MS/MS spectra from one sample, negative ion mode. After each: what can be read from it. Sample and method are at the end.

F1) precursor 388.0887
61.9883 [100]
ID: Ion formula probably C15H18NO11-. CE 27.5.

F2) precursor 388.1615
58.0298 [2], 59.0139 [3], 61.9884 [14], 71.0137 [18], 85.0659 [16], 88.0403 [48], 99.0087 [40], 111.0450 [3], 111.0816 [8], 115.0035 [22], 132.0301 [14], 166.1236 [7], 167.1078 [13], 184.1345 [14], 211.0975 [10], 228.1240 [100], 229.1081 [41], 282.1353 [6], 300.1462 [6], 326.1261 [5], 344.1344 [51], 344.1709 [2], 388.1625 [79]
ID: Ion formula probably C17H26NO9-. CE 27.5.
Peak formulas, by exact mass: 71.0137 C3H3O2-; 85.0659 C5H9O-; 88.0403 C3H6NO2-; 99.0087 C4H3O3-; 111.0816 C7H11O-; 115.0035 C4H3O4-; 132.0301 C4H6NO4-; 166.1236 C10H16NO-; 167.1078 C10H15O2-; 184.1345 C10H18NO2-; 211.0975 C11H15O4-; 228.1240 C11H18NO4-; 229.1081 C11H17O5-; 282.1353 C14H20NO5-; 300.1462 C14H22NO6- (C3H4O3 lost); 326.1261 C15H20NO7- (C2H6O2 lost); 388.1625 C17H26NO9- precursor

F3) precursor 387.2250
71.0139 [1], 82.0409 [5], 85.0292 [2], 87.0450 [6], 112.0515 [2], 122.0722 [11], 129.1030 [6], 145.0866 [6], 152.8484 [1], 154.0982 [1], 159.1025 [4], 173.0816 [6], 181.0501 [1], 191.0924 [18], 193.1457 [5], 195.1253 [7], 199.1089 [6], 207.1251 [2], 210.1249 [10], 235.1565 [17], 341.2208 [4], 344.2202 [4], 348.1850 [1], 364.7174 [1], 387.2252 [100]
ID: Ion formula probably C17H31N4O6-. CE 27.5.
Peak formulas, by exact mass: 71.0139 C3H3O2-; 82.0409 C3H4N3-; 85.0292 C4H5O2-; 87.0450 C4H7O2-; 112.0515 C4H6N3O-; 122.0722 C6H8N3-; 129.1030 C6H13N2O-; 145.0866 C7H13O3-; 154.0982 C7H12N3O-; 159.1025 C8H15O3-; 173.0816 C8H13O4-; 181.0501 C9H9O4-; 191.0924 C8H15O5-; 195.1253 C9H15N4O-; 199.1089 C9H15N2O3-; 210.1249 C10H16N3O2-; 341.2208 C16H29N4O4- (CH2O2 lost); 344.2202 C16H30N3O5- (HNCO lost); 387.2252 C17H31N4O6- precursor

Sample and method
Organism listed for the study: Selaginella moellendorffii
MS platform: Q Exactive
Title: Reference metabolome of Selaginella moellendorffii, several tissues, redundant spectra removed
